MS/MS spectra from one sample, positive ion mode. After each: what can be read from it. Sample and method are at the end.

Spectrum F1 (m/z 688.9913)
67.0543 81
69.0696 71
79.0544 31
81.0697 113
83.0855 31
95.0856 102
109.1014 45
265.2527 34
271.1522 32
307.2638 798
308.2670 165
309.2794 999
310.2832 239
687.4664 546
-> Fragments with one fitting formula: 95.0856 C7H11+, 81.0697 C6H9+, 69.0696 C5H9+, 67.0543 C5H7+. Formula: undetermined. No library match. Eluted at 24.9 min.

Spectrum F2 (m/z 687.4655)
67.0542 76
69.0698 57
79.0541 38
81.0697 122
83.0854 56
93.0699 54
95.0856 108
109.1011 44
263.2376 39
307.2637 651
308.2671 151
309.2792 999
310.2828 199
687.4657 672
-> Fragments with one fitting formula: 95.0856 C7H11+, 93.0699 C7H9+, 83.0854 C6H11+, 81.0697 C6H9+, 69.0698 C5H9+, 67.0542 C5H7+. Formula: undetermined. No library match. Eluted at 24.8 min.

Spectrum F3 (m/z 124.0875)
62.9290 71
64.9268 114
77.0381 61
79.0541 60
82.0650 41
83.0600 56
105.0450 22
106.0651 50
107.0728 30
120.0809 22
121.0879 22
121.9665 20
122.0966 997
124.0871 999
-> Best ion formula, uncertain: C6H10N3+. Eluted at 24.9 min.

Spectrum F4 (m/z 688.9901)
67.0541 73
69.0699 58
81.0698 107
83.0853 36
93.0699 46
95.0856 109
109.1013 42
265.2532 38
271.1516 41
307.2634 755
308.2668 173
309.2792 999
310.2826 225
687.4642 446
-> Fragments with one fitting formula: 95.0856 C7H11+, 81.0698 C6H9+, 69.0699 C5H9+, 67.0541 C5H7+. Formula: undetermined. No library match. Eluted at 24.8 min.

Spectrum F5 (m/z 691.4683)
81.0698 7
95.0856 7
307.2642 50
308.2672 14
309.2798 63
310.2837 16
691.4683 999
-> Fragments with one fitting formula: 95.0856 C7H11+, 81.0698 C6H9+. Formula: undetermined. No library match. Eluted at 24.8 min.

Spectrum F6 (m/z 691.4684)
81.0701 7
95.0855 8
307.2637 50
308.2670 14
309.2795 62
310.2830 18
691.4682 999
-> Fragments with one fitting formula: 95.0855 C7H11+, 81.0701 C6H9+. Formula: undetermined. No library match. Eluted at 24.8 min.

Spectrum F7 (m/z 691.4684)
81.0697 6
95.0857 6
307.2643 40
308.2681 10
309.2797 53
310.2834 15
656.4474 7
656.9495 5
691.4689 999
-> Fragments with one fitting formula: 95.0857 C7H11+, 81.0697 C6H9+. Formula: undetermined. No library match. Eluted at 24.7 min.

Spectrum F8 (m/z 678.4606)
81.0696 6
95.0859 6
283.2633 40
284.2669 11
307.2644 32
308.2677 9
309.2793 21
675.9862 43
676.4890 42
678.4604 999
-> Fragments with one fitting formula: 95.0859 C7H11+, 81.0696 C6H9+. Formula: undetermined. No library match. Eluted at 24.9 min.

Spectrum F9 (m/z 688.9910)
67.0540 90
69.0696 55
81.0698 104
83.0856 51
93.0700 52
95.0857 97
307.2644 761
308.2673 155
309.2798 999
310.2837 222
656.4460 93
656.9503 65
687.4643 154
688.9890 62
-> Fragments with one fitting formula: 95.0857 C7H11+, 93.0700 C7H9+, 83.0856 C6H11+, 81.0698 C6H9+, 69.0696 C5H9+, 67.0540 C5H7+. Formula: undetermined. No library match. Eluted at 24.7 min.

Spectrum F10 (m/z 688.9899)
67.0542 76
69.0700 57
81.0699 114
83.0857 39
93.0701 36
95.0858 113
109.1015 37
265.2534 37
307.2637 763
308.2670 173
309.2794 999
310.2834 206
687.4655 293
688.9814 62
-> Fragments with one fitting formula: 95.0858 C7H11+, 81.0699 C6H9+, 69.0700 C5H9+, 67.0542 C5H7+. Formula: undetermined. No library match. Eluted at 24.8 min.

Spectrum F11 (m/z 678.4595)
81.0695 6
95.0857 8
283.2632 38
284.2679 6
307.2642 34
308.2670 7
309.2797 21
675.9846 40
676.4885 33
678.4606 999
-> Fragments with one fitting formula: 95.0857 C7H11+, 81.0695 C6H9+. Formula: undetermined. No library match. Eluted at 24.8 min.

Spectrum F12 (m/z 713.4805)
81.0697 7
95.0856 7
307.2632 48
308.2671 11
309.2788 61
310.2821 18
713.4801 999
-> Fragments with one fitting formula: 95.0856 C7H11+, 81.0697 C6H9+. Formula: undetermined. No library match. Eluted at 24.9 min.

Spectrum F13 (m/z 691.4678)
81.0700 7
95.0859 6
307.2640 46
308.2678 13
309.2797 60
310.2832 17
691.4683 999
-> Fragments with one fitting formula: 95.0859 C7H11+, 81.0700 C6H9+. Formula: undetermined. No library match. Eluted at 24.8 min.

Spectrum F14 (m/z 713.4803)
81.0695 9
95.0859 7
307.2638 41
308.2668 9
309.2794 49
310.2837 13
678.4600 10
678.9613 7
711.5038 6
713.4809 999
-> Fragments with one fitting formula: 95.0859 C7H11+, 81.0695 C6H9+. Formula: undetermined. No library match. Eluted at 24.9 min.

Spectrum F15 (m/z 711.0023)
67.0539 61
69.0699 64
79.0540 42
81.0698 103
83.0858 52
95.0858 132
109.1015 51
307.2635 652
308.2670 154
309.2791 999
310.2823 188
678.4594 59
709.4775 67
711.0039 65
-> Fragments with one fitting formula: 109.1015 C8H13+, 95.0858 C7H11+, 83.0858 C6H11+, 81.0698 C6H9+, 69.0699 C5H9+, 67.0539 C5H7+. Formula: undetermined. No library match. Eluted at 24.9 min.

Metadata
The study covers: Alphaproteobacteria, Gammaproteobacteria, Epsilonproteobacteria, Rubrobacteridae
Acquired on: maXis
This injection: extract: acetone extract of biomass; material: bacterial cells; method: C18 reversed phase, positive ESI, maXis QToF
Dataset: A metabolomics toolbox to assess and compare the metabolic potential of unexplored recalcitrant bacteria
Tags: recalcitrant bacteria, marine bacteria, soil bacteria, novel bacteria species
